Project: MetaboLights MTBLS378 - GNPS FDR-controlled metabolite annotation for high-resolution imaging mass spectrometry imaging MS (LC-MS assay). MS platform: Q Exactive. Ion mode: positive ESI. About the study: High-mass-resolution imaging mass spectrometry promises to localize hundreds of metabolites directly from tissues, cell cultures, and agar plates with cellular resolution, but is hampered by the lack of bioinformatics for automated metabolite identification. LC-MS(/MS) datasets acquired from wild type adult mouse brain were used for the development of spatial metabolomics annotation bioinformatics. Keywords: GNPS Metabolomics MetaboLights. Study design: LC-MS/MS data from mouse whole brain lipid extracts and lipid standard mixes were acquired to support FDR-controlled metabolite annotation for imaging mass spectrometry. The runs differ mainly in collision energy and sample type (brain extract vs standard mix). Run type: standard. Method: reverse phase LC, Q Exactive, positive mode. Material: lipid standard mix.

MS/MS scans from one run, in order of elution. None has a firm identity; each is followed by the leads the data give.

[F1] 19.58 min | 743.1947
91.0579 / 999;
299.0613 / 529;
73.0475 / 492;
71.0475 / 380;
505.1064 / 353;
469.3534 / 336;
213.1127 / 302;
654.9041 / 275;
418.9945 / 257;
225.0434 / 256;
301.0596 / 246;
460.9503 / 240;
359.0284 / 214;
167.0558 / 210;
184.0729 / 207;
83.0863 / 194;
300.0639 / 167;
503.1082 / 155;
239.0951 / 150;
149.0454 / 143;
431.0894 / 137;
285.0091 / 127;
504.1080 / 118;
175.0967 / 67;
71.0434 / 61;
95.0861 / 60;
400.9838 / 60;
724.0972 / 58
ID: Reads as siloxane background ion. A better scan would help confirm this.

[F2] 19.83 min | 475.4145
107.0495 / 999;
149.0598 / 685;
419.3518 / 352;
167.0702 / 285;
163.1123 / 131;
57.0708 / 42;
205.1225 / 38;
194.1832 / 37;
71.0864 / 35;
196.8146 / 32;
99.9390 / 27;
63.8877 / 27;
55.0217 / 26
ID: Tentatively octadecyl 3-(3-tert-butyl-4-hydroxyphenyl)propanoate, CCCCCCCCCCCCCCCCCCOC(=O)CCc1ccc(O)c(C(C)(C)C)c1 or a related isomer (C31H54O3, [M+H]+). Likely class: Fatty Acyls.
Fragment ions: 57.0708: C4H9+ | 107.0495: C7H7O+ | 149.0598: C9H9O2+ | 163.1123: C11H15O+ | 167.0702: C9H11O3+
Ranked candidates for C31H54O3 [M+H]+: octadecyl 3-(3-tert-butyl-4-hydroxyphenyl)propanoate, CCCCCCCCCCCCCCCCCCOC(=O)CCc1ccc(O)c(C(C)(C)C)c1: 0.35 | tetradecyl 3-(3,5-ditert-butyl-4-hydroxyphenyl)propanoate, CCCCCCCCCCCCCCOC(=O)CCc1cc(C(C)(C)C)c(O)c(C(C)(C)C)c1: 0.06 | octadecan-2-yl 3-(3-tert-butyl-4-hydroxyphenyl)propanoate, CCCCCCCCCCCCCCCCC(C)OC(=O)CCc1ccc(O)c(C(C)(C)C)c1: 0.04 | octadecyl 3-(2-tert-butyl-4-hydroxyphenyl)propanoate, CCCCCCCCCCCCCCCCCCOC(=O)CCc1ccc(O)cc1C(C)(C)C: 0.04 | none of these: 0.51

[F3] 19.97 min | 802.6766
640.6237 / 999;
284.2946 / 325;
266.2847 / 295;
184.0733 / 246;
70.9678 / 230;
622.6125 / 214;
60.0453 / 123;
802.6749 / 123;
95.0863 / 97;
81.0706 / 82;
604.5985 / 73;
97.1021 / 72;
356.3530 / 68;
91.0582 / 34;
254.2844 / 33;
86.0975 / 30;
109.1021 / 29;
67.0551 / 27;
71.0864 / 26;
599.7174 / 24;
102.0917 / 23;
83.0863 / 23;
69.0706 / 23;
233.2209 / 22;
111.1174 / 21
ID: Composition C46H92NO9+; not identified further.

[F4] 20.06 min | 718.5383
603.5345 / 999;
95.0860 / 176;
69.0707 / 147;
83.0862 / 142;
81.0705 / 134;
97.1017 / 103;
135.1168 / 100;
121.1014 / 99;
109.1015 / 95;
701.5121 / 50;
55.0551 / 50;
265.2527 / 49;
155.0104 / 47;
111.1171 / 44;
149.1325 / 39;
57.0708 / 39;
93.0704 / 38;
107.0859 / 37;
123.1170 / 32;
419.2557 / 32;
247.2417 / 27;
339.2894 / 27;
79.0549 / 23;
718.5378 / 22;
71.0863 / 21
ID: Composition C39H77NO8P+; not identified further.

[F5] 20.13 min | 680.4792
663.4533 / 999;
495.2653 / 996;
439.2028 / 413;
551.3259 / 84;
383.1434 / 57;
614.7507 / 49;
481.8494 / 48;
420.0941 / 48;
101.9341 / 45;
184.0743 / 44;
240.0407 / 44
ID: Ion formula probably C42H67NO4P+. A better scan would help confirm this.

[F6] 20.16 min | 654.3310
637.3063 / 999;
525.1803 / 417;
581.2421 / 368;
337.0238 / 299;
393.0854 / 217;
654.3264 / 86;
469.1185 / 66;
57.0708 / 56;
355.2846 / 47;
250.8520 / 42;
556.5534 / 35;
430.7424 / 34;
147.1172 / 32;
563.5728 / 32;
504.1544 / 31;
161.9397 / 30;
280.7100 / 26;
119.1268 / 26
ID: Tentatively CC(C)(C)c1ccc(OP2(=O)OCC3(CO2)COP(=O)(Oc2ccc(C(C)(C)C)cc2C(C)(C)C)OC3)c(C(C)(C)C)c1 (C33H50O8P2, [M+NH4]+).
Fragment ions: 57.0708: C4H9+ | 337.0238: C11H15O8P2+ | 355.2846: C21H39O4+ | 469.1185: C21H27O8P2+ | 525.1803: C25H35O8P2+ | 637.3063: C33H51O8P2+
Ranked candidates for C33H50O8P2 [M+NH4]+: CC(C)(C)c1ccc(OP2(=O)OCC3(CO2)COP(=O)(Oc2ccc(C(C)(C)C)cc2C(C)(C)C)OC3)c(C(C)(C)C)c1: 0.64 | none of these: 0.36

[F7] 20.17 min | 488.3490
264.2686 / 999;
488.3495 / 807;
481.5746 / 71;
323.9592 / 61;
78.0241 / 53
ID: Tentatively the lipid CerP 26:1;O2 (C26H52NO6P, [M+H-H2O]+).
Fragment ions: 264.2686: C18H34N+ | 488.3495: precursor

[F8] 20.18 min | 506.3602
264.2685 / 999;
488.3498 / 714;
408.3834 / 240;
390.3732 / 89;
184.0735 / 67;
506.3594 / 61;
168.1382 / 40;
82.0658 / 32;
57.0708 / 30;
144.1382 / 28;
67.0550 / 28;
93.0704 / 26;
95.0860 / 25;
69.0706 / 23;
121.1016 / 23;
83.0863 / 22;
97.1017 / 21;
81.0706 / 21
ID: Composition C26H53NO6P+; not identified further.

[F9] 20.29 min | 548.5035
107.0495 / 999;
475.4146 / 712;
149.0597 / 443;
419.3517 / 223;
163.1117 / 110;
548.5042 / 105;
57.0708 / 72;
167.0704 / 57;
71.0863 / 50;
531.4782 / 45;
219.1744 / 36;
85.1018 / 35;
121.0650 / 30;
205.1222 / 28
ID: [M+NH4]+ of C35H62O3; probably Irganox 1076, CCCCCCCCCCCCCCCCCCOC(=O)CCc1cc(C(C)(C)C)c(O)c(C(C)(C)C)c1 or a near isomer.
Fragment ions: 57.0708: C4H9+ | 71.0863: C5H11+ | 107.0495: C7H7O+ | 149.0597: C9H9O2+ | 163.1117: C11H15O+ | 167.0704: C9H11O3+ | 475.4146: C31H55O3+ | 531.4782: C35H63O3+ | 548.5042: precursor
Ranked candidates for C35H62O3 [M+NH4]+: Irganox 1076, CCCCCCCCCCCCCCCCCCOC(=O)CCc1cc(C(C)(C)C)c(O)c(C(C)(C)C)c1: 0.72 | octadecyl 3-(2,3-ditert-butyl-4-hydroxyphenyl)propanoate, CCCCCCCCCCCCCCCCCCOC(=O)CCc1ccc(O)c(C(C)(C)C)c1C(C)(C)C: 0.05 | none of these: 0.23

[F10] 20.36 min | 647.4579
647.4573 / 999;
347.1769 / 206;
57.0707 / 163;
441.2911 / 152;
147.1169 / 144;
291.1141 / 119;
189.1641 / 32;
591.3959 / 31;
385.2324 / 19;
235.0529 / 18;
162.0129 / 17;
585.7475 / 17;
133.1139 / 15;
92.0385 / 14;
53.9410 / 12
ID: By mass alone: 147.1169 C11H15+, 57.0707 C4H9+.

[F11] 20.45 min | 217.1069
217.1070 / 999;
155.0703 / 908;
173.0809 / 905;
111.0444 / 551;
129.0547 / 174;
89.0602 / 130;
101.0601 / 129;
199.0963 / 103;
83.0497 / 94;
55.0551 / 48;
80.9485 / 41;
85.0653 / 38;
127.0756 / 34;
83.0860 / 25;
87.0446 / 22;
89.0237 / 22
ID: Tentatively Lactone G (AA-DEG), O=C1CCCCC(=O)OCCOCCO1 (C10H16O5, [M+H]+).
Fragment ions: 55.0551: C4H7+ | 83.0497: C5H7O+ | 85.0653: C5H9O+ | 89.0602: C4H9O2+ | 101.0601: C5H9O2+ | 111.0444: C6H7O2+ | 129.0547: C6H9O3+ | 155.0703: C8H11O3+ | 173.0809: C8H13O4+ | 199.0963: C10H15O4+ | 217.1070: precursor
Ranked candidates for C10H16O5 [M+H]+: Lactone G (AA-DEG), O=C1CCCCC(=O)OCCOCCO1: 0.62 | none of these: 0.38

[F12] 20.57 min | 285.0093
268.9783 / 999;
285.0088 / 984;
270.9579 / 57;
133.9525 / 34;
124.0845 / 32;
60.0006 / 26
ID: Reads as inorganic or metal-containing ion.

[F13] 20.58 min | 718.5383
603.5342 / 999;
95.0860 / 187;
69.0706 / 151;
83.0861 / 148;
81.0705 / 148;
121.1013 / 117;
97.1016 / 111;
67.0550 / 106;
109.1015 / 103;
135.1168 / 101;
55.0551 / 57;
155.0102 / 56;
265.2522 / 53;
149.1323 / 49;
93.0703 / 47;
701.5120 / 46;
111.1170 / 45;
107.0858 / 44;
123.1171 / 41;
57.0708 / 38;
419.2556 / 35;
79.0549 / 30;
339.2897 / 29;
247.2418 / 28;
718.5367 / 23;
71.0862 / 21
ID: Composition C39H77NO8P+; not identified further.
Fragment ions: 55.0551: C4H7+ | 67.0550: C5H7+ | 69.0706: C5H9+ | 81.0705: C6H9+ | 83.0861: C6H11+ | 93.0703: C7H9+ | 95.0860: C7H11+ | 97.1016: C7H13+ | 107.0858: C8H11+ | 109.1015: C8H13+ | 111.1170: C8H15+ | 121.1013: C9H13+ | 123.1171: C9H15+ | 135.1168: C10H15+ | 149.1323: C11H17+ | 155.0102: C3H8O5P+ | 701.5120: C39H74O8P+ | 718.5367: precursor

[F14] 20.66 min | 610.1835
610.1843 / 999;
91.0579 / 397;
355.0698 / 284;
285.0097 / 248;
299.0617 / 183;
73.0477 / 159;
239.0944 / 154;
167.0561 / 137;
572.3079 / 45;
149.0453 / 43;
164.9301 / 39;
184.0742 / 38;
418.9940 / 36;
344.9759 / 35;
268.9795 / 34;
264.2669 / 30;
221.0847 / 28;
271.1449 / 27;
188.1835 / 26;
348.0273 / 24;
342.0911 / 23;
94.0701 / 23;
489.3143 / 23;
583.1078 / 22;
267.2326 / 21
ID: Reads as siloxane background ion.

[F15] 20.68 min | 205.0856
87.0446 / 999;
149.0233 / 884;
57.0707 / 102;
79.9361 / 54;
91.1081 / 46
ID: Likely Monobutyl phthalate, CCCCOC(=O)c1ccccc1C(=O)O (C12H14O4, [M+H-H2O]+).
Fragment ions: 57.0707: C4H9+ from *CCCC | 87.0446: C4H7O2+ | 149.0233: C8H5O3+ from *C(=O)c1ccccc1C(=O)O
Ranked candidates for C12H14O4 [M+H-H2O]+: Monobutyl phthalate, CCCCOC(=O)c1ccccc1C(=O)O: 0.80 | none of these: 0.20

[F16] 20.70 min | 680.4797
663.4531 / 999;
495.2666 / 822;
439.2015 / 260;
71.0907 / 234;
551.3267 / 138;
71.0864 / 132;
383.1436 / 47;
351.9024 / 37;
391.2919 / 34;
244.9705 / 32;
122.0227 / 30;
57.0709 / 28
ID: Ion formula probably C42H67NO4P+.

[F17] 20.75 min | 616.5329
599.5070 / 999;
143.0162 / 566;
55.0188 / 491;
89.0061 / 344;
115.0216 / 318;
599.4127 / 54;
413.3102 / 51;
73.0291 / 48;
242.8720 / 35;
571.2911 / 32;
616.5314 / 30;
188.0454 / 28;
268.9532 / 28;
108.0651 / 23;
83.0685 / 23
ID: Ion formula probably C36H74NO4S+.
Fragment ions: 55.0188: C3H3O+ | 73.0291: C3H5O2+ | 89.0061: C3H5OS+ | 115.0216: C5H7OS+ | 143.0162: C6H7O2S+ | 599.5070: C36H71O4S+ | 616.5314: precursor
Ranked candidates for C36H70O4S [M+NH4]+: dodecyl 3-(3-octadecoxy-3-oxopropyl)sulfanylpropanoate, CCCCCCCCCCCCCCCCCCOC(=O)CCSCCC(=O)OCCCCCCCCCCCC: 0.34 | none of these: 0.66

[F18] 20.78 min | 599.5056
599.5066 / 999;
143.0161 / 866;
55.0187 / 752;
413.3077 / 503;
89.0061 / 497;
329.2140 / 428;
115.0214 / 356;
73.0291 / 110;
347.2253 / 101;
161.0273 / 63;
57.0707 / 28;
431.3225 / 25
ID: Ion formula probably C36H71O4S+. Likely class: Carboxylic acids and derivatives.
Fragment ions: 55.0187: C3H3O+ | 73.0291: C3H5O2+ | 89.0061: C3H5OS+ | 115.0214: C5H7OS+ | 143.0161: C6H7O2S+ | 161.0273: C6H9O3S+ | 347.2253: C18H35O4S+ | 599.5066: precursor
Ranked candidates for C36H70O4S [M+H]+: dodecyl 3-(3-octadecoxy-3-oxopropyl)sulfanylpropanoate, CCCCCCCCCCCCCCCCCCOC(=O)CCSCCC(=O)OCCCCCCCCCCCC: 0.48 | none of these: 0.52

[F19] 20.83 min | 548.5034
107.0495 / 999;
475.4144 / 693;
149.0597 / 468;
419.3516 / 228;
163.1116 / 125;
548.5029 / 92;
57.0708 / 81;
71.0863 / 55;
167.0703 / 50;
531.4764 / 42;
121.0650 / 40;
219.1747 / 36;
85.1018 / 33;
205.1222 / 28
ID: [M+NH4]+ of C35H62O3; probably Irganox 1076, CCCCCCCCCCCCCCCCCCOC(=O)CCc1cc(C(C)(C)C)c(O)c(C(C)(C)C)c1 or a near isomer. Likely class: Fatty Acyls.
Fragment ions: 57.0708: C4H9+ | 71.0863: C5H11+ | 107.0495: C7H7O+ | 149.0597: C9H9O2+ | 163.1116: C11H15O+ | 167.0703: C9H11O3+ | 548.5029: precursor
Ranked candidates for C35H62O3 [M+NH4]+: Irganox 1076, CCCCCCCCCCCCCCCCCCOC(=O)CCc1cc(C(C)(C)C)c(O)c(C(C)(C)C)c1: 0.72 | octadecyl 3-(2,3-ditert-butyl-4-hydroxyphenyl)propanoate, CCCCCCCCCCCCCCCCCCOC(=O)CCc1ccc(O)c(C(C)(C)C)c1C(C)(C)C: 0.05 | none of these: 0.23
